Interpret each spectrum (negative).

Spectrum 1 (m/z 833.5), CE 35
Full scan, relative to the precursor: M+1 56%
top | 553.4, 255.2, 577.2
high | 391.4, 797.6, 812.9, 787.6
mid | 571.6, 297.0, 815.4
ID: Ion formula probably C43H78O13P-. The call may need more than this one scan. It comes off at 86.7 min.

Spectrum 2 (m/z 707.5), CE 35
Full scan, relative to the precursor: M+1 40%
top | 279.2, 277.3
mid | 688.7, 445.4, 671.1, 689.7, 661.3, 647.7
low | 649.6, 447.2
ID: [M+Na-2H]- of C38H71O8P; a weak lead is CCCCCC=CCC=CCCCCCCCC(=O)OC(COC(=O)CCCCCCCCCCCCCCC)COP(=O)(O)OC or something close to it. Another ion of the same compound would help confirm this. (p = 0.66). It comes off at 91.9 min.

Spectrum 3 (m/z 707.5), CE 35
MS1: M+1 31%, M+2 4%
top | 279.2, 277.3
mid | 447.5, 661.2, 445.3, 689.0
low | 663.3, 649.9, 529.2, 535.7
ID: [M-H]- of C40H69O8P; a weak lead is CCC=CCC=CCC=CCCCCCCCC(=O)OC(COC(=O)CCCCCCCC=CCC=CCCCCC)COP(=O)(O)OC or something close to it. A better scan would help confirm this. (p = 0.69). It comes off at 87.7 min.

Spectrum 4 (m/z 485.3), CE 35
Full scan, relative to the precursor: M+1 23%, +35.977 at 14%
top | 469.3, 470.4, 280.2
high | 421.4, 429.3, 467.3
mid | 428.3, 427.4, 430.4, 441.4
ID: Ion formula probably C29H42O4P-. The call may need more than this one scan. It comes off at 85.9 min.

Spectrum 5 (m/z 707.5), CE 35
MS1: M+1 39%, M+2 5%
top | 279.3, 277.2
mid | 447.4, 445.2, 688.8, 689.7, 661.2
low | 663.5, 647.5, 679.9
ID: Ion formula probably C40H68O8P-. The call may need more than this one scan. It comes off at 91.4 min.

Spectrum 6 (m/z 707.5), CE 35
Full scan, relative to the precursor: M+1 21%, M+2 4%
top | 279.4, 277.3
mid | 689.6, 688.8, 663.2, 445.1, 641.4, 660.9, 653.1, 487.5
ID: Ion formula probably C40H68O8P-. A better scan would help confirm this. It comes off at 94.7 min.

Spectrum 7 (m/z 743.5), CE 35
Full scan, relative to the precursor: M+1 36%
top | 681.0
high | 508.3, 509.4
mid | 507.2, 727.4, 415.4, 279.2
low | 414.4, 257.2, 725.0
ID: Ion formula probably C40H72O10P-. Another ion of the same compound would help confirm this. It comes off at 91.2 min.

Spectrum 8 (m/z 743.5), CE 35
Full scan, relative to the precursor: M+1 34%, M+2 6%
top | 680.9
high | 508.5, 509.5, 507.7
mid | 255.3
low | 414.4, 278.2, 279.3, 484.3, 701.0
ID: Ion formula probably C40H72O10P-. The call may need more than this one scan. It comes off at 87.4 min.

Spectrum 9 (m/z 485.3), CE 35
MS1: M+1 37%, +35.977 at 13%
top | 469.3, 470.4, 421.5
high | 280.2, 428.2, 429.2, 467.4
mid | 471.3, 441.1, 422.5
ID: Ion formula probably C29H42O4P-. The call may need more than this one scan. It comes off at 86.5 min.

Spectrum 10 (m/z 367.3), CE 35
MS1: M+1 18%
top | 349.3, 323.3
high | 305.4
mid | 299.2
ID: Ion formula probably C22H39O4-. A better scan would help confirm this. It comes off at 95.5 min.

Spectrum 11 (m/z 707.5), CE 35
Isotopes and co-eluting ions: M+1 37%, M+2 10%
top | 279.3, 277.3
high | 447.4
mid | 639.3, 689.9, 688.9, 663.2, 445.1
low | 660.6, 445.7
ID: Ion formula probably C40H68O8P-. A better scan would help confirm this. It comes off at 93.3 min.

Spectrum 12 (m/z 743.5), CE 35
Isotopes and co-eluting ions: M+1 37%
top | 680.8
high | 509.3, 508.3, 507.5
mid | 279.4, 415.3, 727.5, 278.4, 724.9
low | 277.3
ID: Ion formula probably C40H72O10P-. Another ion of the same compound would help confirm this. It comes off at 89.7 min.

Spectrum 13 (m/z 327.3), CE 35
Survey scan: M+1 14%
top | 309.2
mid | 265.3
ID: Ion formula probably C19H35O4-. The call may need more than this one scan. It comes off at 88.8 min.

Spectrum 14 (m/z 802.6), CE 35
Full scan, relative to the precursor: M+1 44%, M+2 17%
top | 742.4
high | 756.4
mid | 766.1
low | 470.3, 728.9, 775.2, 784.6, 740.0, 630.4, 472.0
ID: Ion formula probably C43H81NO10P-. A better scan would help confirm this. It comes off at 89.6 min.

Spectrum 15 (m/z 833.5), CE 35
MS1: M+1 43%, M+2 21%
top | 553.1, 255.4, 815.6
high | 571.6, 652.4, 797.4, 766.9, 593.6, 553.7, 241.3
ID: Ion formula probably C43H78O13P-. The call may need more than this one scan. It comes off at 89.3 min.

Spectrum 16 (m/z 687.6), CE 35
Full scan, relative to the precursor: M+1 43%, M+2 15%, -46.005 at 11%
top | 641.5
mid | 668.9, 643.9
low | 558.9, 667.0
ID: Ion formula probably C40H79O8-. A better scan would help confirm this. It comes off at 88.6 min.

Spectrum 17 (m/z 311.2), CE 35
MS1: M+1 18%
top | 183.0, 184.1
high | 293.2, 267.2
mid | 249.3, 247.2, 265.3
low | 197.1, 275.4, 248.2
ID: Ion formula probably C17H27O3S-. The call may need more than this one scan. It comes off at 87.7 min.

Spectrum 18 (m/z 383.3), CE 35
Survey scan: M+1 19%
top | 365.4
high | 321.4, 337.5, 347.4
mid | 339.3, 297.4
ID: Ion formula probably C22H39O5-. The call may need more than this one scan. It comes off at 88.0 min.

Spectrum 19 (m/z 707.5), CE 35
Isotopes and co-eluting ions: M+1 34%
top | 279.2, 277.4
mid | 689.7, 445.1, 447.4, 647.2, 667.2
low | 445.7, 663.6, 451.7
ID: [M-H]- of C40H69O8P; a weak lead is CCC=CCC=CCC=CCCCCCCCC(=O)OC(COC(=O)CCCCCCCC=CCC=CCCCCC)COP(=O)(O)OC or something close to it. A better scan would help confirm this. (p = 0.69). It comes off at 90.5 min.

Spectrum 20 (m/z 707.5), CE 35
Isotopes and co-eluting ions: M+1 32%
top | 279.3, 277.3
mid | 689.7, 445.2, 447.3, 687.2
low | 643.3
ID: Ion formula probably C38H69NaO8P-. Another ion of the same compound would help confirm this. It comes off at 88.7 min.

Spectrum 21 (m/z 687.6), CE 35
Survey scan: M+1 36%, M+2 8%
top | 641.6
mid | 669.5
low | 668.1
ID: Ion formula probably C40H79O8-. A better scan would help confirm this. It comes off at 91.4 min.

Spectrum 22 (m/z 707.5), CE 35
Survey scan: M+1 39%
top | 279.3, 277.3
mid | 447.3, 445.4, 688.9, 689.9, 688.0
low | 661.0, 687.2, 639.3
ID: Composition C38H69NaO8P-; not identified further. Another ion of the same compound would help confirm this. It comes off at 90.0 min.

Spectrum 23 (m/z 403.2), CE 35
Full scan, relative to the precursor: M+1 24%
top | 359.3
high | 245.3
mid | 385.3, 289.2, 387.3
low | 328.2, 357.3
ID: Ion formula probably C24H35O5-. A better scan would help confirm this. It comes off at 95.0 min.

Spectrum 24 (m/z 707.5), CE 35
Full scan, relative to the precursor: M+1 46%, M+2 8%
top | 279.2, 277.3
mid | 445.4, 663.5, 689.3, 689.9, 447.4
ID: [M+Na-2H]- of C38H71O8P; a weak lead is CCCCCC=CCC=CCCCCCCCC(=O)OC(COC(=O)CCCCCCCCCCCCCCC)COP(=O)(O)OC or something close to it. Another ion of the same compound would help confirm this. (p = 0.67). It comes off at 92.4 min.

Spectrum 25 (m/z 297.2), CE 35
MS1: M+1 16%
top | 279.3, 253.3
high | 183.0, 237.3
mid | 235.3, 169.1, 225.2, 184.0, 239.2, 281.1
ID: Ion formula probably C18H33O3-. A better scan would help confirm this. It comes off at 91.1 min.

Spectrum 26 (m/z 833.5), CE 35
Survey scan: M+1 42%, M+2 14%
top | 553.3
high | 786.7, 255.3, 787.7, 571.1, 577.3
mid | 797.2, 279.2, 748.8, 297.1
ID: Ion formula probably C43H78O13P-. The call may need more than this one scan. It comes off at 87.2 min.

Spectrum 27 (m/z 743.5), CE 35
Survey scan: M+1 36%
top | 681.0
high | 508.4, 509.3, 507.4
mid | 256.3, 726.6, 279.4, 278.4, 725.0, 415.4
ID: Ion formula probably C40H72O10P-. The call may need more than this one scan. It comes off at 90.2 min.

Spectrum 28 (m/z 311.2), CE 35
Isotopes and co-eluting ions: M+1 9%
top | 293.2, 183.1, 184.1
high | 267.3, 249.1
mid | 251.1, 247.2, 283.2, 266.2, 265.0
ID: Ion formula probably C17H27O3S-. A better scan would help confirm this. It comes off at 88.7 min.

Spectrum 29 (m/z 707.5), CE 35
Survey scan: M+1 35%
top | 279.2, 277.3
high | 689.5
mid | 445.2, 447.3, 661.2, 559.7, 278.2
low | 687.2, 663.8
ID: Ion formula probably C38H69NaO8P-. Another ion of the same compound would help confirm this. It comes off at 93.8 min.

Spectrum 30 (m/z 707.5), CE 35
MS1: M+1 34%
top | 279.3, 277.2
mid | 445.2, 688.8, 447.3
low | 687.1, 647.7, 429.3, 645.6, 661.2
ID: Ion formula probably C38H69NaO8P-. Another ion of the same compound would help confirm this. It comes off at 88.2 min.

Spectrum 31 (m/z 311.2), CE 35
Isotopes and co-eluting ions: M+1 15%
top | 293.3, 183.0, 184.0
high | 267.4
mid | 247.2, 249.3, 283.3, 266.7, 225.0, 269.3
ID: Ion formula probably C17H27O3S-. The call may need more than this one scan. It comes off at 86.0 min.

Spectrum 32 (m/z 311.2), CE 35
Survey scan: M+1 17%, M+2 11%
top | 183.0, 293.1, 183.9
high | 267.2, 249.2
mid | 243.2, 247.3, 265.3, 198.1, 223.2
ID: Ion formula probably C17H27O3S-. The call may need more than this one scan. It comes off at 86.3 min.

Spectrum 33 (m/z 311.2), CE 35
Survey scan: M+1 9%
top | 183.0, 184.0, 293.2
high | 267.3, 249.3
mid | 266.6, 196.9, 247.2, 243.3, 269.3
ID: Ion formula probably C17H27O3S-. The call may need more than this one scan. It comes off at 88.2 min.

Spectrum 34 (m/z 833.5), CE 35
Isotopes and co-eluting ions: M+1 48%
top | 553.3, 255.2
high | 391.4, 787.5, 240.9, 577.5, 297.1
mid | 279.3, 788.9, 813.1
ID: Ion formula probably C43H78O13P-. The call may need more than this one scan. It comes off at 91.7 min.

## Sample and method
MS platform: LTQ-FT (Thermo Fisher Scientific)
Sample: blank injection
Title: LC-MS analysis of parsley
